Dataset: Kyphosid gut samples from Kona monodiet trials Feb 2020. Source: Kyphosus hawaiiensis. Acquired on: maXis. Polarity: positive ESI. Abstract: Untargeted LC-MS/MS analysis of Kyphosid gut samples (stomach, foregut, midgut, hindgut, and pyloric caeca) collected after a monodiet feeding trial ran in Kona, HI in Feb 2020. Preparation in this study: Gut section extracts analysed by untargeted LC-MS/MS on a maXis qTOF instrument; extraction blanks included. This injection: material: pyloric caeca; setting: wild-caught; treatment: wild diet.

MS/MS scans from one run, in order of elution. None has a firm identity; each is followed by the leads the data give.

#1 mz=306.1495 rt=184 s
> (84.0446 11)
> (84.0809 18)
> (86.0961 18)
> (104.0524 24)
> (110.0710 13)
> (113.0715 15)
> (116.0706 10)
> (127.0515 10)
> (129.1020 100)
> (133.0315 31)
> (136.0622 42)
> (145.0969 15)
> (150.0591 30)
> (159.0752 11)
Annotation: Tentative composition C12H24N3O4S+. Class: Carboxylic acids and derivatives.
Annotated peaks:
84.0446: C4H6NO+
84.0809: C5H10N+
86.0961: C5H12N+
104.0524: C4H10NS+
110.0710: C5H8N3+
113.0715: C5H9N2O+
116.0706: C5H10NO2+
133.0315: C5H9O2S+
136.0622: C7H8N2O+•
145.0969: C6H13N2O2+
159.0752: C6H11N2O3+
Chance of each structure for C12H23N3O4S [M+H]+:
Gly-Val-Met, CSCCC(NC(=O)C(NC(=O)CN)C(C)C)C(=O)O 0.10
CSCCC(NC(=O)C(CC(C)C)NC(N)=O)C(=O)O 0.07
other 0.83

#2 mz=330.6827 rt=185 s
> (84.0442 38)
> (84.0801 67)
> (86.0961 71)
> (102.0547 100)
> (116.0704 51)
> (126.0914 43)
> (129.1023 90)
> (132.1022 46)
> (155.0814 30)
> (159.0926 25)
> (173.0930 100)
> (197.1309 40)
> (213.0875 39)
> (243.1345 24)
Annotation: Low-mass fragments fit 126.0914 C7H12NO+, 116.0704 C5H10NO2+, 102.0547 C4H8NO2+, 86.0961 C5H12N+, 84.0801 C5H10N+, 84.0442 C4H6NO+. Often a marker: 86.0961 (leucine or isoleucine immonium), 84.0801 (lysine or pipecolate immonium), 84.0442 (glutamate or glutamine fragment); isomers are possible. No confident formula. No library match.

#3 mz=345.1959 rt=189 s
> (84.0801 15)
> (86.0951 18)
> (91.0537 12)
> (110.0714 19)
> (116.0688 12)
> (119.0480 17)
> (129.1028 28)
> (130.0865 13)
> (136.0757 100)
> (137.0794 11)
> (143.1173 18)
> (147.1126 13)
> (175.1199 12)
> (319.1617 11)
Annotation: Low-mass fragments fit 147.1126 C6H15N2O2+, 136.0757 C8H10NO+, 130.0865 C6H12NO2+, 91.0537 C7H7+, 84.0801 C5H10N+. Often a marker: 136.0757 (tyrosine immonium), 84.0801 (lysine or pipecolate immonium); isomers are possible. Candidate ion formulas, none certain: C15H29N4O3S+ (score 0.13, explains 86%). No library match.

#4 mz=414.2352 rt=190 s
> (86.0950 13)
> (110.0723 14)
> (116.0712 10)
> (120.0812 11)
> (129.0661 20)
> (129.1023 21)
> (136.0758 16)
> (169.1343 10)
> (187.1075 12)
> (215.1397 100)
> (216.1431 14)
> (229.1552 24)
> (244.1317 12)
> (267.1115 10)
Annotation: Ion C18H32N5O6+, likely [M+H]+ of C18H31N5O6; structure open.
Annotated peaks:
116.0712: C5H10NO2+
129.0661: C5H9N2O2+
136.0758: C8H10NO+
169.1343: C9H17N2O+
187.1075: C8H15N2O3+
215.1397: C10H19N2O3+
229.1552: C11H21N2O3+
244.1317: C15H18NO2+
267.1115: C16H15N2O2+
Chance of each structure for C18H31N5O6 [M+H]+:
CC(NC(=O)C(N)CCC(N)=O)C(=O)N1CCCC1C(=O)NC(C(=O)O)C(C)C (in silico) 0.08
CC(N)C(=O)NC(CCC(N)=O)C(=O)N1CCCC1C(=O)NC(C(=O)O)C(C)C (in silico) 0.06
other 0.86

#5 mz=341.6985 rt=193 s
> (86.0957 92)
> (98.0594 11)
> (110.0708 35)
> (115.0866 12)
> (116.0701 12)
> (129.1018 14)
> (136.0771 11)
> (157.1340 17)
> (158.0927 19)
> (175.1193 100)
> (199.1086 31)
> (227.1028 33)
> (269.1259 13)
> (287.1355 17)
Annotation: Low-mass fragments fit 116.0701 C5H10NO2+, 115.0866 C5H11N2O+, 110.0708 C5H8N3+, 86.0957 C5H12N+. Often a marker: 110.0708 (histidine immonium), 86.0957 (leucine or isoleucine immonium); isomers are possible. No confident formula. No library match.

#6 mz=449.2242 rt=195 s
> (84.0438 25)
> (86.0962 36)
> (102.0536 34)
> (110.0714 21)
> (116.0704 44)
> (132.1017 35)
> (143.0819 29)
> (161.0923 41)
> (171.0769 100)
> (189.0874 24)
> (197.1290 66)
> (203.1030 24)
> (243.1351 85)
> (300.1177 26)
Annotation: Ion C18H33N4O9+, likely [M+H]+ of C18H32N4O9; structure open.
Annotated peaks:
84.0438: C4H6NO+
86.0962: C5H12N+
110.0714: C5H8N3+
116.0704: C5H10NO2+
132.1017: C6H14NO2+
143.0819: C6H11N2O2+
161.0923: C6H13N2O3+
171.0769: C7H11N2O3+
189.0874: C7H13N2O4+
197.1290: C10H17N2O2+
203.1030: C8H15N2O4+
243.1351: C14H17N3O+•
300.1177: C12H18N3O6+
Chance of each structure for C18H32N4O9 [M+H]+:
CC(C)CC(NC(=O)C(CCC(=O)O)NC(=O)C(NC(=O)C(N)CO)C(C)O)C(=O)O (in silico) 0.11
CCC(C)C(NC(=O)C(CCC(=O)O)NC(=O)C(NC(=O)C(N)CO)C(C)O)C(=O)O (in silico) 0.05
other 0.84

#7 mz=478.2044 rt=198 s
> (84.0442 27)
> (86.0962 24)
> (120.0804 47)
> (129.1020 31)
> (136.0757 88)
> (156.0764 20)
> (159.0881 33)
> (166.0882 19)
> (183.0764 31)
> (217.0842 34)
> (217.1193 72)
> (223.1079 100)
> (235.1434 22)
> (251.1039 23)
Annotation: Low-mass fragments fit 136.0757 C8H10NO+, 86.0962 C5H12N+, 84.0442 C4H6NO+. Often a marker: 136.0757 (tyrosine immonium), 86.0962 (leucine or isoleucine immonium), 84.0442 (glutamate or glutamine fragment); isomers are possible. No confident formula. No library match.

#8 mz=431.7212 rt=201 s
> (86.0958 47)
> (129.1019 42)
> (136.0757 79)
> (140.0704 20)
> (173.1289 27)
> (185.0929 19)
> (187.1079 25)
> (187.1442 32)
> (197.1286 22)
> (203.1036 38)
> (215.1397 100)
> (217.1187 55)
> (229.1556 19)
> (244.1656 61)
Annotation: Low-mass fragments fit 136.0757 C8H10NO+, 86.0958 C5H12N+. Often a marker: 136.0757 (tyrosine immonium), 86.0958 (leucine or isoleucine immonium); isomers are possible. No confident formula. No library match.

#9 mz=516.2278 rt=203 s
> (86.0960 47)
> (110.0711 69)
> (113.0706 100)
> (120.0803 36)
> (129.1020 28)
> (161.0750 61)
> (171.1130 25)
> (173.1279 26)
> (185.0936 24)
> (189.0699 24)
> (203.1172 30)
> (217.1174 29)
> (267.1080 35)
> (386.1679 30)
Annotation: Low-mass fragments fit 113.0706 C5H9N2O+, 86.0960 C5H12N+. Often a marker: 86.0960 (leucine or isoleucine immonium); isomers are possible. No confident formula. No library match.

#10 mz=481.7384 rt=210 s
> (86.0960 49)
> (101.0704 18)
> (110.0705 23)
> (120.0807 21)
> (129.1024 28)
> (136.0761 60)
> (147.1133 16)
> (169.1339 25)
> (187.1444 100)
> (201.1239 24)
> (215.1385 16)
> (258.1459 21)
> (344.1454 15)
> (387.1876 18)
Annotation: Low-mass fragments fit 169.1339 C9H17N2O+, 136.0761 C8H10NO+, 110.0705 C5H8N3+, 101.0704 C4H9N2O+, 86.0960 C5H12N+. Often a marker: 136.0761 (tyrosine immonium), 110.0705 (histidine immonium), 86.0960 (leucine or isoleucine immonium); isomers are possible. No confident formula. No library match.

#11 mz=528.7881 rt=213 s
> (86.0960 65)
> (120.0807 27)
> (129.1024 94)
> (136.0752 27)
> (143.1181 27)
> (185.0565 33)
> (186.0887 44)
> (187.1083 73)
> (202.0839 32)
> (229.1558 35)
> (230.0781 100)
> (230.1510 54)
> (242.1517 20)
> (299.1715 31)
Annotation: Low-mass fragments fit 143.1181 C7H15N2O+, 86.0960 C5H12N+. Often a marker: 86.0960 (leucine or isoleucine immonium); isomers are possible. No confident formula. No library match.

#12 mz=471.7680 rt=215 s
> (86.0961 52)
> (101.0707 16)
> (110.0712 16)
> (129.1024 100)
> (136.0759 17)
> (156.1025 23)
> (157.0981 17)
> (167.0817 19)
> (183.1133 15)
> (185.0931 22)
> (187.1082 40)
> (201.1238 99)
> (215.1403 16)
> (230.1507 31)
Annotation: Low-mass fragments fit 156.1025 C8H14NO2+, 136.0759 C8H10NO+, 101.0707 C4H9N2O+, 86.0961 C5H12N+. Often a marker: 136.0759 (tyrosine immonium), 86.0961 (leucine or isoleucine immonium); isomers are possible. No confident formula. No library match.

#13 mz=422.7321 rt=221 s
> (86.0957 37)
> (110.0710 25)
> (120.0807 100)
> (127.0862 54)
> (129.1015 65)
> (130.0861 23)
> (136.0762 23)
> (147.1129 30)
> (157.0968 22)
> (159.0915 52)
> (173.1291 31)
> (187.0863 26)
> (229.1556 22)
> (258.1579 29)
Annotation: Low-mass fragments fit 159.0915 C10H11N2+, 136.0762 C8H10NO+, 86.0957 C5H12N+. Often a marker: 159.0915 (tryptophan immonium), 136.0762 (tyrosine immonium), 86.0957 (leucine or isoleucine immonium); isomers are possible. No confident formula. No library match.

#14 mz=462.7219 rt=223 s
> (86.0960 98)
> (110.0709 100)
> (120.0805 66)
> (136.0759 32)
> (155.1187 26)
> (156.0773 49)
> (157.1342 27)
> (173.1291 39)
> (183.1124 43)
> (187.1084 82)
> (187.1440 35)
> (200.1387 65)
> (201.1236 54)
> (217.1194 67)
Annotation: Low-mass fragments fit 157.1342 C8H17N2O+, 136.0759 C8H10NO+, 110.0709 C5H8N3+, 86.0960 C5H12N+. Often a marker: 136.0759 (tyrosine immonium), 110.0709 (histidine immonium), 86.0960 (leucine or isoleucine immonium); isomers are possible. No confident formula. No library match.

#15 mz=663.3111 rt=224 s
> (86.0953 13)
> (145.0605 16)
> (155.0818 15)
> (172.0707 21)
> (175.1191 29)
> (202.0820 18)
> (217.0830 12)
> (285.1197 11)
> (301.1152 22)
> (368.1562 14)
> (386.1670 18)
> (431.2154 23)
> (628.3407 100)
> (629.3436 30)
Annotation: Low-mass fragments fit 172.0707 C6H10N3O3+, 145.0605 C5H9N2O3+, 86.0953 C5H12N+. No confident formula. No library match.

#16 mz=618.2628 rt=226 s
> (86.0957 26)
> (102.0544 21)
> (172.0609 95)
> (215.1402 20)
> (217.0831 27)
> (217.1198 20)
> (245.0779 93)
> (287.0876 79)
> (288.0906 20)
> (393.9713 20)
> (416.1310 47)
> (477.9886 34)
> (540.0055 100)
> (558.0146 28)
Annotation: Low-mass fragments fit 102.0544 C4H8NO2+, 86.0957 C5H12N+. Often a marker: 86.0957 (leucine or isoleucine immonium); isomers are possible. No confident formula. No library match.

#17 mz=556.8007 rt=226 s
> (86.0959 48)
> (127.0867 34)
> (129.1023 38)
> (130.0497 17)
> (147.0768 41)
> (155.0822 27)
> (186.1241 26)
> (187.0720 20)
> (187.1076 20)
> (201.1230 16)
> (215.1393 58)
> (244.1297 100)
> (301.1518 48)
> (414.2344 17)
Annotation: Low-mass fragments fit 130.0497 C5H8NO3+, 127.0867 C6H11N2O+, 86.0959 C5H12N+. Often a marker: 86.0959 (leucine or isoleucine immonium); isomers are possible. No confident formula. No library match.

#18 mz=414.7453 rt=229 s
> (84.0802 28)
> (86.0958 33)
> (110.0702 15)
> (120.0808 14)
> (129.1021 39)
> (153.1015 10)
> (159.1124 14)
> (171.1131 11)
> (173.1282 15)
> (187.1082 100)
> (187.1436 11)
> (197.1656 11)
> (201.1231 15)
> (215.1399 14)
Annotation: Low-mass fragments fit 110.0702 C5H8N3+, 86.0958 C5H12N+, 84.0802 C5H10N+. Often a marker: 110.0702 (histidine immonium), 86.0958 (leucine or isoleucine immonium), 84.0802 (lysine or pipecolate immonium); isomers are possible. No confident formula. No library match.

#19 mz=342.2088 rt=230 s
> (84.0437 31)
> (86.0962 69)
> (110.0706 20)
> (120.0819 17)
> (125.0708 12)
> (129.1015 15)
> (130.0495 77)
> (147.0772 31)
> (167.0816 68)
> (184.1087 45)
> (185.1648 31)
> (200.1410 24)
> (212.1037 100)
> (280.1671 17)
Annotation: Low-mass fragments fit 130.0495 C5H8NO3+, 110.0706 C5H8N3+, 86.0962 C5H12N+, 84.0437 C4H6NO+. Often a marker: 110.0706 (histidine immonium), 86.0962 (leucine or isoleucine immonium), 84.0437 (glutamate or glutamine fragment); isomers are possible. No confident formula. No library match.

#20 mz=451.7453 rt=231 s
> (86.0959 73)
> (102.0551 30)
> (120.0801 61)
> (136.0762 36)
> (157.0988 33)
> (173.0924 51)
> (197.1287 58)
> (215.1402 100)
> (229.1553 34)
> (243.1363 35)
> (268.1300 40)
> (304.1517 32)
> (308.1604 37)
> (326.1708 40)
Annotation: Low-mass fragments fit 136.0762 C8H10NO+, 102.0551 C4H8NO2+, 86.0959 C5H12N+. Often a marker: 136.0762 (tyrosine immonium), 86.0959 (leucine or isoleucine immonium); isomers are possible. No confident formula. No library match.

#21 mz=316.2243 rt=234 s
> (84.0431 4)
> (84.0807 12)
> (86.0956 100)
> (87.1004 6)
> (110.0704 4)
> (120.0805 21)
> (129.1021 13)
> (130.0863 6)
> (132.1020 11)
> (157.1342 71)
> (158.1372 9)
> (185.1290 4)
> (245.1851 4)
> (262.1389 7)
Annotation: Ion C15H30N3O4+, likely [M+H]+ of C15H29N3O4; structure open. This scan alone may not settle the call.
Annotated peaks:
84.0807: C5H10N+
86.0956: C5H12N+
110.0704: C5H8N3+
130.0863: C6H12NO2+
132.1020: C6H14NO2+
157.1342: C8H17N2O+
Chance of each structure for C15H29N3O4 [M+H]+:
Leu-Ala-Leu, CC(C)CC(N)C(=O)NC(C)C(=O)NC(CC(C)C)C(=O)O 0.11
other 0.89

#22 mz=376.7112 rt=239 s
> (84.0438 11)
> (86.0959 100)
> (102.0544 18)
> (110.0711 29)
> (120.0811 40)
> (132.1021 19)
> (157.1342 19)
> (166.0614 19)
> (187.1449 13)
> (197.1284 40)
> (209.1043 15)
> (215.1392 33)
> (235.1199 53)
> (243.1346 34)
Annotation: Low-mass fragments fit 157.1342 C8H17N2O+, 132.1021 C6H14NO2+, 102.0544 C4H8NO2+, 86.0959 C5H12N+, 84.0438 C4H6NO+. Often a marker: 86.0959 (leucine or isoleucine immonium); isomers are possible. No confident formula. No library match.

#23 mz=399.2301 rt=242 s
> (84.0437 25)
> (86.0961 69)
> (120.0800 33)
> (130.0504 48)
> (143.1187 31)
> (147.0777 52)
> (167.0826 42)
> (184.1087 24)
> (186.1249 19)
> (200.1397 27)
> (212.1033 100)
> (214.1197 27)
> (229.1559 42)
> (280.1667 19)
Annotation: Low-mass fragments fit 130.0504 C5H8NO3+, 86.0961 C5H12N+, 84.0437 C4H6NO+. Often a marker: 86.0961 (leucine or isoleucine immonium), 84.0437 (glutamate or glutamine fragment); isomers are possible. No confident formula. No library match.

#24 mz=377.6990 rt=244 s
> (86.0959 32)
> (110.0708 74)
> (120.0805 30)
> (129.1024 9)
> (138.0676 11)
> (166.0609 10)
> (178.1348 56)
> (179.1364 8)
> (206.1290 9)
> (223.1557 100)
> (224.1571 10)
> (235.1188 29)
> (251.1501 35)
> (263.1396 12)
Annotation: Low-mass fragments fit 110.0708 C5H8N3+, 86.0959 C5H12N+. Often a marker: 110.0708 (histidine immonium), 86.0959 (leucine or isoleucine immonium); isomers are possible. No confident formula. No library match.

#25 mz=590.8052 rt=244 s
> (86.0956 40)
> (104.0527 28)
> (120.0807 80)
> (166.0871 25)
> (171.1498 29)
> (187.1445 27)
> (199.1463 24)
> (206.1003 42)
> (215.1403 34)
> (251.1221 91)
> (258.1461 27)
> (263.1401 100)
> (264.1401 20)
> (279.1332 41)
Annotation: Low-mass fragments fit 171.1498 C9H19N2O+, 86.0956 C5H12N+. Often a marker: 86.0956 (leucine or isoleucine immonium); isomers are possible. No confident formula. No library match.

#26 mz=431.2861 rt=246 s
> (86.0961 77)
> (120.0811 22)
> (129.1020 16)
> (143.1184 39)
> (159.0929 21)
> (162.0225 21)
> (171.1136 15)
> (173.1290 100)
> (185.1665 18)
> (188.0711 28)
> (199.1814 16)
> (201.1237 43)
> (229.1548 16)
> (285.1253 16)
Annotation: Ion C20H39N4O6+, likely [M+H]+ of C20H38N4O6; structure open. This scan alone may not settle the call.
Annotated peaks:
86.0961: C5H12N+
143.1184: C7H15N2O+
173.1290: C8H17N2O2+
188.0711: C11H10NO2+
201.1237: C9H17N2O3+
229.1548: C11H21N2O3+

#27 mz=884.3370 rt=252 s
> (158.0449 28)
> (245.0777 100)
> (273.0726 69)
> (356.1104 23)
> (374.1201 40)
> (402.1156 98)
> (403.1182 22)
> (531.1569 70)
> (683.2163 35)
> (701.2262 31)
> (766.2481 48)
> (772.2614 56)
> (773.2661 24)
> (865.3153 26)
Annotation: No confident formula. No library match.

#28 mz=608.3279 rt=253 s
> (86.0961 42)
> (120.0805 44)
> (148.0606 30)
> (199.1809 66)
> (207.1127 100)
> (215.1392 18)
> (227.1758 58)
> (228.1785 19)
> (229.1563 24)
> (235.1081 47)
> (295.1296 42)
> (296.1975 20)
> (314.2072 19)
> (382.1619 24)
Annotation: Tentative composition C27H47N5NaO9+. This ion alone may not settle the call.
Annotated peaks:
86.0961: C5H12N+
199.1809: C11H23N2O+
207.1127: C11H15N2O2+
229.1563: C14H22NaO+

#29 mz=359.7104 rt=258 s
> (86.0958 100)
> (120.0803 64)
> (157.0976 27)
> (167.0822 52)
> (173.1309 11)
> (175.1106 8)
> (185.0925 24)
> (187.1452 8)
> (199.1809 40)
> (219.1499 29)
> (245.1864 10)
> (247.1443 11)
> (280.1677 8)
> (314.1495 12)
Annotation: Low-mass fragments fit 86.0958 C5H12N+. Often a marker: 86.0958 (leucine or isoleucine immonium); isomers are possible. No confident formula. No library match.
